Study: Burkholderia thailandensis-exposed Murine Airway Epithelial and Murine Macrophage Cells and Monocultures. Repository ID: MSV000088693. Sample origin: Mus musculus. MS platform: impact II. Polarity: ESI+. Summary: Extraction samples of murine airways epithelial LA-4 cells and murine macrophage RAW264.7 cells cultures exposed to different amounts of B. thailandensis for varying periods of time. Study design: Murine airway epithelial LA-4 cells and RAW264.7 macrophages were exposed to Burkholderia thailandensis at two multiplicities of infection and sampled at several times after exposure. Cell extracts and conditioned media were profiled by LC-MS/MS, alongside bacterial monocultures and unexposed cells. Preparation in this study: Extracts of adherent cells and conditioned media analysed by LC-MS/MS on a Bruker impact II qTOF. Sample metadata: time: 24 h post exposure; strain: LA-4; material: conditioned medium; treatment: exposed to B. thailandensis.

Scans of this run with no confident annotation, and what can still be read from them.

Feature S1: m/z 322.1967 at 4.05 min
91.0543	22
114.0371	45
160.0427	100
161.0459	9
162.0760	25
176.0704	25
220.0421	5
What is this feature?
Fragments with one fitting formula: 91.0543 C7H7+. Possible markers: 91.0543 (benzyl or tropylium). Candidate ion formulas, none certain: C15H33NO2PS+ (72% of fragment height). The first would be C15H32NO2PS as [M+H]+. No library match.

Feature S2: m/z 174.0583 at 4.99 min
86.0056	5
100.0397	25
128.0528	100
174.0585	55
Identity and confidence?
Best ion formula, uncertain: C7H12NO2S+. May be an in-source fragment.
Fragment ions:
- 86.0056: C3H4NS+ loss of C4H8O2
- 100.0397: C4H6NO2+ loss of C3H6S
- 128.0528: C6H10NS+ loss of CH2O2
- 174.0585: C7H12NO2S+ precursor

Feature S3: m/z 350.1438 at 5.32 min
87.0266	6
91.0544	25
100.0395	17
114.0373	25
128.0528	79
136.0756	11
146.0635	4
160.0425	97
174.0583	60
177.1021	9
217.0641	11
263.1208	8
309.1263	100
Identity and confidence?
Fragments with one fitting formula: 136.0756 C8H10NO+, 100.0395 C4H6NO2+, 91.0544 C7H7+. Possible markers: 91.0544 (benzyl or tropylium). Formula: undetermined. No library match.

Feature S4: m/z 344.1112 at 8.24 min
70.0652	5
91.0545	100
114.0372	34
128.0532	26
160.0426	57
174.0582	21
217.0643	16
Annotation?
Fragments with one fitting formula: 91.0545 C7H7+. Possible markers: 91.0545 (benzyl or tropylium). Candidate ion formulas, none certain: C19H19FNO2S+ (90% of fragment height). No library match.

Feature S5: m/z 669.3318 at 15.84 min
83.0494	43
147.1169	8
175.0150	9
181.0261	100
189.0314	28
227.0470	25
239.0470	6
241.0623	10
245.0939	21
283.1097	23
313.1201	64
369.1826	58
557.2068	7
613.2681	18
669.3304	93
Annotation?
C34H55O9P2+; most likely C34H54O9P2 as [M+H]+. No structure assigned.
Fragment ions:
- 83.0494: C5H7O+
- 147.1169: C11H15+
- 175.0150: C6H8O4P+
- 181.0261: C5H10O5P+
- 189.0314: C7H10O4P+
- 227.0470: C10H12O4P+
- 239.0470: C11H12O4P+
- 241.0623: C11H14O4P+
- 245.0939: C11H18O4P+
- 283.1097: C14H20O4P+
- 313.1201: C15H22O5P+
- 369.1826: C19H30O5P+
- 557.2068: C26H39O9P2+
- 613.2681: C30H47O9P2+ loss of C4H8
- 669.3304: C34H55O9P2+ precursor
Structure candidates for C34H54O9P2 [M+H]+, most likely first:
- COP(=O)(OCC1(CO)COP(=O)(Oc2ccc(C(C)(C)C)cc2C(C)(C)C)OC1)Oc1ccc(C(C)(C)C)cc1C(C)(C)C (in silico): 0.19
- something else: 0.81
